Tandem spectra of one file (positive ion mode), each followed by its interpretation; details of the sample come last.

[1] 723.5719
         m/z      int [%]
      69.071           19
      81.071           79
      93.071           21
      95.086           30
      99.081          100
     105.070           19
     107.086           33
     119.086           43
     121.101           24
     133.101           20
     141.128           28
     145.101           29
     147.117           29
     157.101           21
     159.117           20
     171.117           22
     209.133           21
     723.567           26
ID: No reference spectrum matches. Formula: undetermined. By mass alone: 157.101 C12H13+, 147.117 C11H15+, 121.101 C9H13+, 119.086 C9H11+, 107.086 C8H11+, 105.070 C8H9+, 99.081 C6H11O+, 95.086 C7H11+, 93.071 C7H9+, 81.071 C6H9+, 69.071 C5H9+. RT 844 s.

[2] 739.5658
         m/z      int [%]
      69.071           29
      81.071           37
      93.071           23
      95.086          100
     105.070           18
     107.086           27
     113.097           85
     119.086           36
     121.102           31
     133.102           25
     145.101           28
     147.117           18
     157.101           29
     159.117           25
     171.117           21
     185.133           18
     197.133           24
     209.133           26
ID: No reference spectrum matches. Formula: undetermined. By mass alone: 147.117 C11H15+, 133.102 C10H13+, 121.102 C9H13+, 119.086 C9H11+, 113.097 C7H13O+, 107.086 C8H11+, 105.070 C8H9+, 95.086 C7H11+, 93.071 C7H9+, 81.071 C6H9+. RT 844 s.

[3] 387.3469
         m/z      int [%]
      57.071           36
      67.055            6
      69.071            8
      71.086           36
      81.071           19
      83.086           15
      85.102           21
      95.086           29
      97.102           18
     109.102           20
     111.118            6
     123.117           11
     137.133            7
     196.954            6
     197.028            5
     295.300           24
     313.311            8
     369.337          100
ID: A weak lead: MG 20:0, C23H46O4, [M+H]+. RT 845 s.
Fragment ions: 57.071 C4H9+; 67.055 C5H7+; 69.071 C5H9+; 71.086 C5H11+; 81.071 C6H9+; 83.086 C6H11+; 85.102 C6H13+; 95.086 C7H11+; 97.102 C7H13+; 109.102 C8H13+; 111.118 C8H15+; 123.117 C9H15+; 137.133 C10H17+; 295.300 C20H39O+ (C3H8O3 lost); 313.311 C20H41O2+ (C3H6O2 lost); 369.337 C23H45O3+ (H2O lost)

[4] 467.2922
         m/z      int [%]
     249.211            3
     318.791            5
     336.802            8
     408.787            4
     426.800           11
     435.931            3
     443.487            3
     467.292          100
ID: Ion formula probably C31H40NaO2+. This ion alone may not settle the call. RT 845 s.

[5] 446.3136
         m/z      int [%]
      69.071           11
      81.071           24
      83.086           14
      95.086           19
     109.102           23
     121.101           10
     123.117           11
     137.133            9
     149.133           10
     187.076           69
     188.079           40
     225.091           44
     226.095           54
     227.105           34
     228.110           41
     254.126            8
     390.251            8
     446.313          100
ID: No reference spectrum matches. Formula: undetermined. By mass alone: 149.133 C11H17+, 137.133 C10H17+, 123.117 C9H15+, 121.101 C9H13+, 109.102 C8H13+, 95.086 C7H11+, 83.086 C6H11+, 81.071 C6H9+. RT 847 s.

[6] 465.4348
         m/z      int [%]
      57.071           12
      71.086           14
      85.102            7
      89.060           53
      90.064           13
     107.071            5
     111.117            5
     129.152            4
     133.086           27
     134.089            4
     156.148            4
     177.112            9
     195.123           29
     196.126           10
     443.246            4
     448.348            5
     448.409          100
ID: The ion is C26H58NO5+. Likely class: Organooxygen compounds. What was isolated is the M+1 isotope of that ion. RT 847 s.

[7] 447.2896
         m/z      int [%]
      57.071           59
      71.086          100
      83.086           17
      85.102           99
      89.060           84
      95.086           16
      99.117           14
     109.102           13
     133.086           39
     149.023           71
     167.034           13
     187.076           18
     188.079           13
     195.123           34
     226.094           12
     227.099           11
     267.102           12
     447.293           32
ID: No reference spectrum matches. Formula: undetermined. By mass alone: 133.086 C6H13O3+, 109.102 C8H13+, 99.117 C7H15+, 95.086 C7H11+, 89.060 C4H9O2+, 85.102 C6H13+, 83.086 C6H11+. RT 848 s.

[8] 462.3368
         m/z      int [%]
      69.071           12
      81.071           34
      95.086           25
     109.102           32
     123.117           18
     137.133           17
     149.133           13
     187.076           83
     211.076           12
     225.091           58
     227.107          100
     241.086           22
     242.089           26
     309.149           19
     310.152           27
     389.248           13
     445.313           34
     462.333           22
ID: Ion formula probably C31H44NO2+. Likely class: Prenol lipids. RT 850 s.
Fragment ions: 69.071 C5H9+; 81.071 C6H9+; 95.086 C7H11+; 109.102 C8H13+; 123.117 C9H15+; 137.133 C10H17+; 149.133 C11H17+; 187.076 C12H11O2+; 211.076 C14H11O2+; 225.091 C15H13O2+; 445.313 C31H41O2+ (NH3 lost)

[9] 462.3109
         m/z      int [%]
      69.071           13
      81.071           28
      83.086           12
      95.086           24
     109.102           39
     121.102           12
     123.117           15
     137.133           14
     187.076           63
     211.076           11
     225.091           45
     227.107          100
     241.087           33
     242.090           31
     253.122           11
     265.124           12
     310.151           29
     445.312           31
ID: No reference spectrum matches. Formula: undetermined. By mass alone: 137.133 C10H17+, 123.117 C9H15+, 121.102 C9H13+, 109.102 C8H13+, 95.086 C7H11+, 83.086 C6H11+, 81.071 C6H9+, 69.071 C5H9+. RT 850 s.

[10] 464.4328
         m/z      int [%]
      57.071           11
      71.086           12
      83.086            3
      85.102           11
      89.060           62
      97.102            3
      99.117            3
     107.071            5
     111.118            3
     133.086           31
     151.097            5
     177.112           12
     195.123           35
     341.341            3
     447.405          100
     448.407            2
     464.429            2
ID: The ion is C26H58NO5+. Likely class: Organooxygen compounds. RT 851 s.
Fragment ions: 57.071 C4H9+; 71.086 C5H11+; 85.102 C6H13+; 107.071 C4H11O3+; 151.097 C6H15O4+; 195.123 C8H19O5+; 464.429 C26H58NO5+ precursor

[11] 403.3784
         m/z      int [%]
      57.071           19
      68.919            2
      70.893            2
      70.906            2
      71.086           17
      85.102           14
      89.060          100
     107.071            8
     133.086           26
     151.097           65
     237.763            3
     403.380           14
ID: [M+H]+ of C24H50O4; probably 2-[2-(2-octadecoxyethoxy)ethoxy]ethanol, CCCCCCCCCCCCCCCCCCOCCOCCOCCO or a near isomer. Likely class: Organooxygen compounds. RT 854 s.
Structure candidates for C24H50O4 [M+H]+, most likely first: 2-[2-(2-octadecoxyethoxy)ethoxy]ethanol, CCCCCCCCCCCCCCCCCCOCCOCCOCCO: 0.72; none of these: 0.28
Fragment ions: 57.071 C4H9+; 71.086 C5H11+; 85.102 C6H13+; 107.071 C4H11O3+; 151.097 C6H15O4+; 403.380 C24H51O4+ precursor

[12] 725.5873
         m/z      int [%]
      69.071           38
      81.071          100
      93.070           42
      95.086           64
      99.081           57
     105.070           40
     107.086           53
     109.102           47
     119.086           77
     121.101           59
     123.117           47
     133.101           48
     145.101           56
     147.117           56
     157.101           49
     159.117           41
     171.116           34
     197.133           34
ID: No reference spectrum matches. Formula: undetermined. By mass alone: 123.117 C9H15+, 121.101 C9H13+, 119.086 C9H11+, 109.102 C8H13+, 107.086 C8H11+, 105.070 C8H9+, 99.081 C6H11O+, 95.086 C7H11+, 93.070 C7H9+, 81.071 C6H9+. RT 859 s.

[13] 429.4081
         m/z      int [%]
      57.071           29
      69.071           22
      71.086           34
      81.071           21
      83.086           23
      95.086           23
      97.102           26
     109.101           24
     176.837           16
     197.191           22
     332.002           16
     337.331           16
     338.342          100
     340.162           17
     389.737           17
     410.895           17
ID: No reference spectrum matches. Formula: undetermined. By mass alone: 109.101 C8H13+, 97.102 C7H13+, 95.086 C7H11+, 83.086 C6H11+, 81.071 C6H9+, 71.086 C5H11+, 69.071 C5H9+. RT 860 s.

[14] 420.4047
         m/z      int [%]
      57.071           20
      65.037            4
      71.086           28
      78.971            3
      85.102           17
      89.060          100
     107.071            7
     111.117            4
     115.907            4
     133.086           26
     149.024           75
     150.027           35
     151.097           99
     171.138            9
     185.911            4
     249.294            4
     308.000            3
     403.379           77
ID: [M+NH4]+ of C24H50O4; a weak lead is 2-[2-(2-octadecoxyethoxy)ethoxy]ethanol, CCCCCCCCCCCCCCCCCCOCCOCCOCCO or something close to it. RT 860 s.
Structure candidates for C24H50O4 [M+NH4]+, most likely first: 2-[2-(2-octadecoxyethoxy)ethoxy]ethanol, CCCCCCCCCCCCCCCCCCOCCOCCOCCO: 0.43; CC(C)CCCCCCCCCCCCCCCOCCOCCOCCO (in silico): 0.08; none of these: 0.49
Fragment ions: 57.071 C4H9+; 71.086 C5H11+; 85.102 C6H13+; 107.071 C4H11O3+; 111.117 C8H15+; 151.097 C6H15O4+; 171.138 C10H19O2+

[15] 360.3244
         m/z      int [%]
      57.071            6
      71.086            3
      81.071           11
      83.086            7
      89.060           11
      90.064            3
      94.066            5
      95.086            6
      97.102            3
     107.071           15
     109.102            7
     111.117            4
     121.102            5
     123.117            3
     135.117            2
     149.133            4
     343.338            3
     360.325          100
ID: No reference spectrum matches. Formula: undetermined. By mass alone: 149.133 C11H17+, 123.117 C9H15+, 121.102 C9H13+, 111.117 C8H15+, 109.102 C8H13+, 107.071 C4H11O3+, 97.102 C7H13+, 95.086 C7H11+, 94.066 C6H8N+, 89.060 C4H9O2+, 83.086 C6H11+, 81.071 C6H9+. RT 861 s.

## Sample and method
Organism: Halapricum desulfurican
Acquired on: Q Exactive
Sample metadata: material: archaeal cells, intact polar lipids; strain: HSR12-1
Title: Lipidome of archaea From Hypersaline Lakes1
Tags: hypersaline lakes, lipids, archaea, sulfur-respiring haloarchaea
